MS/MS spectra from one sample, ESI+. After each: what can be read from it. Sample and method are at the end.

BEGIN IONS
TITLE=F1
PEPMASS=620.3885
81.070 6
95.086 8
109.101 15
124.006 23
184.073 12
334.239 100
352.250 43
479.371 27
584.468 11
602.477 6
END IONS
Composition C31H59NO9P+; not identified further. This scan alone may not settle the call. Observed at 26.8 min.

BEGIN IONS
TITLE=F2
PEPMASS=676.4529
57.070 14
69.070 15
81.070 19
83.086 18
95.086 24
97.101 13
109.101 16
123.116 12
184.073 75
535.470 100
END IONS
By mass alone: 109.101 C8H13+, 95.086 C7H11+, 83.086 C6H11+, 81.070 C6H9+, 69.070 C5H9+. Observed at 26.9 min.

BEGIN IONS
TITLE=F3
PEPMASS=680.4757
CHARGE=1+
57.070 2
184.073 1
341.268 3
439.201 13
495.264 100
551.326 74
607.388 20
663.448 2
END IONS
Fragment formulas: 551.326 C34H48O4P+, 495.264 C30H40O4P+. Tentatively Tris(2,4-di-tert-butylphenyl)phosphate, CC(C)(C)c1ccc(OP(=O)(Oc2ccc(C(C)(C)C)cc2C(C)(C)C)Oc2ccc(C(C)(C)C)cc2C(C)(C)C)c(C(C)(C)C)c1 (C42H63O4P, [M+NH4]+). Likely class: Organic phosphoric acids and derivatives. Observed at 26.6 min.
Possible structures for C42H63O4P [M+NH4]+ (probability): Tris(2,4-di-tert-butylphenyl)phosphate, CC(C)(C)c1ccc(OP(=O)(Oc2ccc(C(C)(C)C)cc2C(C)(C)C)Oc2ccc(C(C)(C)C)cc2C(C)(C)C)c(C(C)(C)C)c1 (0.64); not listed (0.36)

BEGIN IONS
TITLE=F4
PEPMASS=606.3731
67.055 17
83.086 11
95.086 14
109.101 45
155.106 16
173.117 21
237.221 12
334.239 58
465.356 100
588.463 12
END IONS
Fragment formulas: 465.356 C28H49O5+, 173.117 C9H17O3+, 109.101 C8H13+. Best ion formula, uncertain: C30H57NO9P+. Observed at 27.0 min.

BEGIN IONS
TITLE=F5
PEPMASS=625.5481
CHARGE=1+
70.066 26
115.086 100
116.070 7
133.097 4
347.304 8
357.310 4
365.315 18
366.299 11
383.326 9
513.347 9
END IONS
Likely formula C37H72N2O5 ([M+H]+, ion C37H73N2O5+). Likely class: Carboxylic acids and derivatives. Observed at 26.8 min.
Possible structures for C37H72N2O5 [M+H]+ (probability): Ornithine-containing lipid, CC(C)CCCCCCCCCCCC(=O)OC(CCCCCCCCCCCC(C)C)CC(=O)NC(CCCN)C(=O)O (0.15); CCCCCCCCCCCCCCC(CC(=O)NC(CCCN)C(=O)O)OC(=O)CCCCCCCCCCCC(C)C (in silico) (0.06); CCCCCCCCCCCCCCC(=O)OC(CCCCCCCCCCCCCC)CC(=O)NC(CCCN)C(=O)O (in silico) (0.03); not listed (0.76)

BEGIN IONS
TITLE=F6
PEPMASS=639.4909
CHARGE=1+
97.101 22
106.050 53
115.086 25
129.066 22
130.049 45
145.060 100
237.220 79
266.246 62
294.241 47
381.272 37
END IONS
Main product ions: 237.220 C16H29O+, 145.060 C5H9N2O3+, 106.050 C3H8NO3+. Likely formula C36H66N2O7 ([M+H]+, ion C36H67N2O7+). Likely class: Carboxylic acids and derivatives. Observed at 26.7 min.
Possible structures for C36H66N2O7 [M+H]+ (probability): CC(C)CCCCCCCC=CCCC(=O)OC(CCCCCCCCCCC(C)C)CC(=O)NCC(=O)NC(CO)C(=O)O (0.19); CCCCCC=CCCCCCCCC(=O)OC(CCCCCCCC)CCCCCCC(=O)NCC(=O)NC(CO)C(=O)O (0.12); not listed (0.69)

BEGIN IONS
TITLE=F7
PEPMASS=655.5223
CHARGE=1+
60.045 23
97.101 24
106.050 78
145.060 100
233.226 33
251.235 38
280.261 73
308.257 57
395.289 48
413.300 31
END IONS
Assigned ions: 145.060 C5H9N2O3+, 106.050 C3H8NO3+. Likely formula C37H70N2O7 ([M+H]+, ion C37H71N2O7+). Observed at 27.0 min.
Possible structures for C37H70N2O7 [M+H]+ (probability): CC(C)CCCCCCCCCCCC(=O)OC(CCCCCCCCCCCC(C)C)CC(=O)NCC(=O)NC(CO)C(=O)O (0.30); NAGlySer 15:0/17:0, CCCCCCCCCCCCCCC(=O)OC(CCCCCCCC)CCCCCCCC(=O)NCC(=O)NC(CO)C(=O)O (0.03); not listed (0.67)

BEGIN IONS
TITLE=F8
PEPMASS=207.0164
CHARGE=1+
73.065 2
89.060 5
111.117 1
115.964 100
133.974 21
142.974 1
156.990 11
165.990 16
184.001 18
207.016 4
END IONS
Reads as inorganic or metal-containing ion. Observed at 26.8 min.

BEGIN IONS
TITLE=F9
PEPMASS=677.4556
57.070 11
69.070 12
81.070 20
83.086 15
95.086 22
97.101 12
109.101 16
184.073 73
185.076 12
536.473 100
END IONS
By mass alone: 109.101 C8H13+, 95.086 C7H11+, 83.086 C6H11+, 81.070 C6H9+, 69.070 C5H9+. Observed at 27.0 min.

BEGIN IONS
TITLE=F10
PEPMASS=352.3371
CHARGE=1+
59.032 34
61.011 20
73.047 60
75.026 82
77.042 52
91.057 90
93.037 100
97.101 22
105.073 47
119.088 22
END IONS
By mass alone: 97.101 C7H13+. Observed at 27.0 min.

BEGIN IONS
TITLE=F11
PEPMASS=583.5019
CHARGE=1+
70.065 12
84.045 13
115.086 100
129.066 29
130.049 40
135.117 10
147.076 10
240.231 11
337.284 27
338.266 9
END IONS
Main product ions: 337.284 C20H37N2O2+, 130.049 C5H8NO3+, 129.066 C5H9N2O2+, 115.086 C5H11N2O+, 84.045 C4H6NO+, 70.065 C4H8N+. Likely formula C34H66N2O5 ([M+H]+, ion C34H67N2O5+). Likely class: Carboxylic acids and derivatives. Observed at 26.8 min.
Possible structures for C34H66N2O5 [M+H]+ (probability): 5-amino-2-(7-nonadecanoyloxydecanoylamino)pentanoic acid, CCCCCCCCCCCCCCCCCCC(=O)OC(CCC)CCCCCC(=O)NC(CCCN)C(=O)O (0.16); 5-amino-2-(9-decanoyloxynonadecanoylamino)pentanoic acid, CCCCCCCCCCC(CCCCCCCC(=O)NC(CCCN)C(=O)O)OC(=O)CCCCCCCCC (0.11); 5-amino-2-(9-undecanoyloxyoctadecanoylamino)pentanoic acid, CCCCCCCCCCC(=O)OC(CCCCCCCCC)CCCCCCCC(=O)NC(CCCN)C(=O)O (0.09); 5-amino-2-(9-dodecanoyloxyheptadecanoylamino)pentanoic acid, CCCCCCCCCCCC(=O)OC(CCCCCCCC)CCCCCCCC(=O)NC(CCCN)C(=O)O (0.05); 5-amino-2-(7-octadecanoyloxyundecanoylamino)pentanoic acid, CCCCCCCCCCCCCCCCCC(=O)OC(CCCC)CCCCCC(=O)NC(CCCN)C(=O)O (0.05); not listed (0.54)

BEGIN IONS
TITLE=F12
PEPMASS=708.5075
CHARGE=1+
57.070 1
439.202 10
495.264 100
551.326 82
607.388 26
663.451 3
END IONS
Formula candidates: C44H71NO4P+, score 0.09. Observed at 26.9 min.

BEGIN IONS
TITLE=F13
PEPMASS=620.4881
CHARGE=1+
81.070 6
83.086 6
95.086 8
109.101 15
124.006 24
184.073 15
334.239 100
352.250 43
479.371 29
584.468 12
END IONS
Fragments: 352.250 C17H38NO4S+, 334.239 C17H36NO3S+, 124.006 C2H6NO3S+, 109.101 C8H13+. [M+H]+ of C34H69NO6S; a weak lead is Sulfobacin A, CC(C)CCCCCCCCCCCC(O)CC(=O)NC(CS(=O)(=O)O)C(O)CCCCCCCCCCCC(C)C or something close to it. Likely class: Fatty Acyls. Observed at 26.9 min.
Possible structures for C34H69NO6S [M+H]+ (probability): Sulfobacin A, CC(C)CCCCCCCCCCCC(O)CC(=O)NC(CS(=O)(=O)O)C(O)CCCCCCCCCCCC(C)C (0.55); CCCCCCCCCCCCCCCC(O)C(=O)NC(CS(=O)(=O)O)C(O)CCCCCCCCCCCCCC (0.09); not listed (0.36)

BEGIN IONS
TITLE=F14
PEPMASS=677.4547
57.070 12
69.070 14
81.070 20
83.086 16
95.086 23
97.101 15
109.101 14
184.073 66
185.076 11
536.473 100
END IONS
By mass alone: 109.101 C8H13+, 97.101 C7H13+, 95.086 C7H11+, 83.086 C6H11+, 81.070 C6H9+. Observed at 26.6 min.

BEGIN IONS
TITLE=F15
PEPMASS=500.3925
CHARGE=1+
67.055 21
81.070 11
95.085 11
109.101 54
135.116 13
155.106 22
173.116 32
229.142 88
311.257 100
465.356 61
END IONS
Likely formula C28H50O6 ([M+NH4]+, ion C28H54NO6+). Likely class: Glycerolipids. Observed at 26.7 min.

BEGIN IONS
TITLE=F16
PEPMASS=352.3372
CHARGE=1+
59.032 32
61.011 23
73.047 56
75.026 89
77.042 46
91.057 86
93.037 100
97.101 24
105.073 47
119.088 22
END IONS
By mass alone: 97.101 C7H13+. Observed at 26.6 min.

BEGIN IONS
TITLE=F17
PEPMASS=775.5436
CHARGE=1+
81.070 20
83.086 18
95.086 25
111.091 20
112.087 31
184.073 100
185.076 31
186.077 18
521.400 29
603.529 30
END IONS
By mass alone: 112.087 C5H10N3+, 111.091 C6H11N2+, 95.086 C7H11+, 83.086 C6H11+, 81.070 C6H9+. Observed at 26.9 min.

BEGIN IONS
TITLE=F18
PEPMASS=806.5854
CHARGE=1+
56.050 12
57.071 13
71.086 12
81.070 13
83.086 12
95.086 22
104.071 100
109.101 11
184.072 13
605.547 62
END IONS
Fragment formulas: 605.547 C39H73O4+, 104.071 C4H10NO2+, 95.086 C7H11+. Tentatively the lipid PS 37:0 (C43H84NO10P, [M+H]+). Observed at 26.8 min.

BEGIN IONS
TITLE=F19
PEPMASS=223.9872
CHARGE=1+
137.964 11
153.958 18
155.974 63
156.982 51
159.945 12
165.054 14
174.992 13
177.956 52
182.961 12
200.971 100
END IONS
Reads as inorganic or metal-containing ion. Observed at 27.0 min.

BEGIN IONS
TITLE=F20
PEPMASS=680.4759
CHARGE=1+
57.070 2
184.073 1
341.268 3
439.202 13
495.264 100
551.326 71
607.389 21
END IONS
Assigned ions: 607.389 C38H56O4P+, 551.326 C34H48O4P+, 495.264 C30H40O4P+. Tentatively Tris(2,4-di-tert-butylphenyl)phosphate, CC(C)(C)c1ccc(OP(=O)(Oc2ccc(C(C)(C)C)cc2C(C)(C)C)Oc2ccc(C(C)(C)C)cc2C(C)(C)C)c(C(C)(C)C)c1 (C42H63O4P, [M+NH4]+). Likely class: Organic phosphoric acids and derivatives. Observed at 27.0 min.
Possible structures for C42H63O4P [M+NH4]+ (probability): Tris(2,4-di-tert-butylphenyl)phosphate, CC(C)(C)c1ccc(OP(=O)(Oc2ccc(C(C)(C)C)cc2C(C)(C)C)Oc2ccc(C(C)(C)C)cc2C(C)(C)C)c(C(C)(C)C)c1 (0.63); not listed (0.37)

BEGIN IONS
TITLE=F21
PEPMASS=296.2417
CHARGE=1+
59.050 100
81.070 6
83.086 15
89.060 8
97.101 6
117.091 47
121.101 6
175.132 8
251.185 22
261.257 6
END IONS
Best ion formula, uncertain: C14H34NO5+. Observed at 26.8 min.
Possible structures for C14H30O5 [M+NH4]+ (probability): CCOCC(C)OCC(C)OCC(C)OCC(C)O (0.27); 2-[2-[2-(2-ethoxypropoxy)propoxy]propoxy]propan-1-ol, CCOC(C)COC(C)COC(C)COC(C)CO (0.08); CCOCCCOCCCOCCCOCCCO (in silico) (0.03); not listed (0.62)

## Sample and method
Source: Rhodococcus fascians
MS platform: Q Exactive Plus
Preparation in this study: Bacterial metabolite extracts analysed on a Q Exactive Plus LC-MS/MS.
Setting: Wadden Sea isolate
Material: bacterial metabolite extract
Title: microbeMASST submission MPI Bremen
